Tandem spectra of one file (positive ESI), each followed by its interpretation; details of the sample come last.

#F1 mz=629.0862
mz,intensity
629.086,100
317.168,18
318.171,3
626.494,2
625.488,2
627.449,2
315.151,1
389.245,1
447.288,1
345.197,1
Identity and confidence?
Reads as inorganic or metal-containing ion. This scan alone may not settle the call. (p = 0.70). RT 10.7 min.

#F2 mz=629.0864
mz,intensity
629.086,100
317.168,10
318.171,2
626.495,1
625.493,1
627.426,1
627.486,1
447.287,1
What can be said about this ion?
Reads as inorganic or metal-containing ion. This scan alone may not settle the call. (p = 0.71). RT 10.7 min.

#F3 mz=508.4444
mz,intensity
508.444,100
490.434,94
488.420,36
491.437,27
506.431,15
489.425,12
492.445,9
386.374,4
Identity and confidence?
Neutral losses: H2O to 490.434. Tentative formulas, best first: C30H58N3O3+ 0.33. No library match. RT 10.7 min.

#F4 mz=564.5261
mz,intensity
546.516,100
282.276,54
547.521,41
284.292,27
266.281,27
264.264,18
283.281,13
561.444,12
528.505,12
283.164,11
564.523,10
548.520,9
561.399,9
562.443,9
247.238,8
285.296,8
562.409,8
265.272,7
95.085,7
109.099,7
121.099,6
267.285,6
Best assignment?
Neutral losses: H2O to 546.516, 2 H2O to 528.505. No confident formula. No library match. RT 10.7 min.

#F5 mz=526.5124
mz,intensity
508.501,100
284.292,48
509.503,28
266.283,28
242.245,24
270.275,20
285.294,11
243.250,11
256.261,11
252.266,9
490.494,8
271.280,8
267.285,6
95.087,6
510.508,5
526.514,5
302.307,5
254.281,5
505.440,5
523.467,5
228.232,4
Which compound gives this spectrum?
Neutral losses: H2O to 508.501. Small ions: 95.087 C7H11+. No confident formula. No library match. RT 10.8 min.

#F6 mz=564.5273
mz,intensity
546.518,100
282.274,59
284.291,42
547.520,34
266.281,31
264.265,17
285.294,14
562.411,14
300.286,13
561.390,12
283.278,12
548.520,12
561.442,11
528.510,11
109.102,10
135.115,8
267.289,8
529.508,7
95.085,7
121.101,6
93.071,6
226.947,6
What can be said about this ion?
Neutral losses: H2O to 546.518, 2 H2O to 528.510. Small ions: 93.071 C7H9+. No confident formula. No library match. RT 10.8 min.

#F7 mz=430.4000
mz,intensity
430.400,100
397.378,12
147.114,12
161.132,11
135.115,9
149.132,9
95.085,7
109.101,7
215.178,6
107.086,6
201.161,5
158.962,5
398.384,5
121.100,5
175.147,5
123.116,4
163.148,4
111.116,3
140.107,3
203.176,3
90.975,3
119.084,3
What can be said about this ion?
Small ions: 111.116 C8H15+. No confident formula. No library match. RT 10.9 min.

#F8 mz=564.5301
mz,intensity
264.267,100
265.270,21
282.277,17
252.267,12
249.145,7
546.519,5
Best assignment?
Tentatively the lipid Cer 36:2;O2 (C36H69NO3, [M+H]+). (p = 0.56). RT 11.0 min.
Peak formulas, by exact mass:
282.277 C18H36NO+
264.267 C18H34N+
252.267 C17H34N+

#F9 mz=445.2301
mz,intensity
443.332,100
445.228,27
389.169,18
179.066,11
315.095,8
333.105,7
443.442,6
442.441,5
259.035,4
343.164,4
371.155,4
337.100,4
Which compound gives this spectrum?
Tentative composition C20H39NaO7P+. Some main peaks are unassigned, so the spectrum may be mixed. RT 11.1 min.

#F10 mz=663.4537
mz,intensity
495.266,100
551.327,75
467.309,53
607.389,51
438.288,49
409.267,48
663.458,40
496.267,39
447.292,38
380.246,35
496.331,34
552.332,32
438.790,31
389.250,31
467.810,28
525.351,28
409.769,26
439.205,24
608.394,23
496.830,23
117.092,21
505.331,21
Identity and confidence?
[M+H]+ of C42H63O4P; best candidate, uncertain: Tris(2,4-di-tert-butylphenyl)phosphate, CC(C)(C)c1ccc(OP(=O)(Oc2ccc(C(C)(C)C)cc2C(C)(C)C)Oc2ccc(C(C)(C)C)cc2C(C)(C)C)c(C(C)(C)C)c1. (p = 0.55). RT 11.4 min.
Ranked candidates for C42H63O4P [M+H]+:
Tris(2,4-di-tert-butylphenyl)phosphate, CC(C)(C)c1ccc(OP(=O)(Oc2ccc(C(C)(C)C)cc2C(C)(C)C)Oc2ccc(C(C)(C)C)cc2C(C)(C)C)c(C(C)(C)C)c1: 0.55
tris(2,6-ditert-butylphenyl) phosphate, CC(C)(C)c1cccc(C(C)(C)C)c1OP(=O)(Oc1c(C(C)(C)C)cccc1C(C)(C)C)Oc1c(C(C)(C)C)cccc1C(C)(C)C: 0.04
tris(3,5-ditert-butylphenyl) phosphate, CC(C)(C)c1cc(OP(=O)(Oc2cc(C(C)(C)C)cc(C(C)(C)C)c2)Oc2cc(C(C)(C)C)cc(C(C)(C)C)c2)cc(C(C)(C)C)c1: 0.03
something else: 0.38
Peak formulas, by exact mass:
663.458 C42H64O4P+ (precursor)
607.389 C38H56O4P+ (loss of C4H8)
551.327 C34H48O4P+
525.351 C33H50O3P+
495.266 C30H40O4P+
439.205 C26H32O4P+

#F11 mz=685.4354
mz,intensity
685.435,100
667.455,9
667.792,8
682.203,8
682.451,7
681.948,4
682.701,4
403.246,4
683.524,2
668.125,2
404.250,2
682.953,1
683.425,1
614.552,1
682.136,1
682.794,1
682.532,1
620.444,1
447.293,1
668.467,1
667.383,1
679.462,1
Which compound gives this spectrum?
The ion is C42H63NaO4P+. This ion alone may not settle the call. RT 11.4 min.

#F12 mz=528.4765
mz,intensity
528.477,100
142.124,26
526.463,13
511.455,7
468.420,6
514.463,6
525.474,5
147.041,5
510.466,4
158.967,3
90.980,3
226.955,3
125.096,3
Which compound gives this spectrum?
Neutral losses: NH3 to 511.455, H2O to 510.466. Tentative formulas, best first: C35H62NO2+ 0.90. If right, neutral C35H61NO2, [M+H]+. Under C35H62NO2+: assigned ions: 514.463 C34H60NO2+, 511.455 C35H59O2+, 510.466 C35H60NO+, 468.420 C32H54NO+, 142.124 C8H16NO+, 125.096 C8H13O+. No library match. RT 11.4 min.

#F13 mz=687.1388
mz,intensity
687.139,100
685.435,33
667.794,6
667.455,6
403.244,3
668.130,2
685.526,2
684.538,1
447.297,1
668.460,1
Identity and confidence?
Reads as inorganic or metal-containing ion. This scan alone may not settle the call. (p = 0.73). RT 11.5 min.

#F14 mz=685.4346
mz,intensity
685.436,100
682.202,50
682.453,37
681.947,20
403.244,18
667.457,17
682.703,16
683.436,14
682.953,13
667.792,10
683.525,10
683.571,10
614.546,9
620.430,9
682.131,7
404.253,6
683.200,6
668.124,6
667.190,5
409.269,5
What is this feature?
Tentative composition C42H63NaO4P+. This ion alone may not settle the call. Some main peaks are unassigned, so the spectrum may be mixed. RT 11.5 min.

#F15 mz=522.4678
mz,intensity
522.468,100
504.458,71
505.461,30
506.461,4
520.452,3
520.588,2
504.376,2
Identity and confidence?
Neutral losses: H2O to 504.458. Tentative formulas, best first: C36H60NO+ 0.89. If right, neutral C36H59NO, [M+H]+. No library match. RT 11.5 min.

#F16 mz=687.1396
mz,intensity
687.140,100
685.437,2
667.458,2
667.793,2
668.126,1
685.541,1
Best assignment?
Reads as inorganic or metal-containing ion. This scan alone may not settle the call. (p = 0.76). RT 11.5 min.

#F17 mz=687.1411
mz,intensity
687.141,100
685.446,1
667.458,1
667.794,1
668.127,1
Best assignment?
Reads as inorganic or metal-containing ion. This scan alone may not settle the call. (p = 0.73). RT 11.5 min.

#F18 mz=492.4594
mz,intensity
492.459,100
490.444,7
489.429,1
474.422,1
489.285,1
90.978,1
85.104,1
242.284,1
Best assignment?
Tentative formulas, best first: C35H58N+ 0.44. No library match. RT 11.6 min.

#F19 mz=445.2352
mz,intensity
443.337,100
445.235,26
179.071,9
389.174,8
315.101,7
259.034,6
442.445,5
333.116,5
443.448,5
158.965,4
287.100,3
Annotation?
Tentative composition C20H39NaO7P+. Some main peaks are unassigned, so the spectrum may be mixed. RT 11.6 min.

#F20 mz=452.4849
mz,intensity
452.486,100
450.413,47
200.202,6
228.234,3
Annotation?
Tentative composition C30H62NO+. This scan alone may not settle the call. RT 11.6 min.

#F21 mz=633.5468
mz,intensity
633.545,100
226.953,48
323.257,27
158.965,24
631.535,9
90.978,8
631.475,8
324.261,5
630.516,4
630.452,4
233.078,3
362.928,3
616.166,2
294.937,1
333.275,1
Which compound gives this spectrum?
Reads as inorganic or metal-containing ion. (p = 0.80). RT 11.7 min.

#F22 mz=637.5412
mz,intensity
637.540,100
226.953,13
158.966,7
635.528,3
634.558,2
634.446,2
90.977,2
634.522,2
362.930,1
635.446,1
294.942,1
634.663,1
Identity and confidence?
Reads as inorganic or metal-containing ion. (p = 0.80). RT 11.9 min.

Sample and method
Organism or sample type: Homo sapiens
Acquired on: impact
Material: feces
Extract: methanol-water (1:1)
Method: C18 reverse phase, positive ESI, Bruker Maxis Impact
Clinical group: healthy
Study: SEED Grants - - Fecal
Accession: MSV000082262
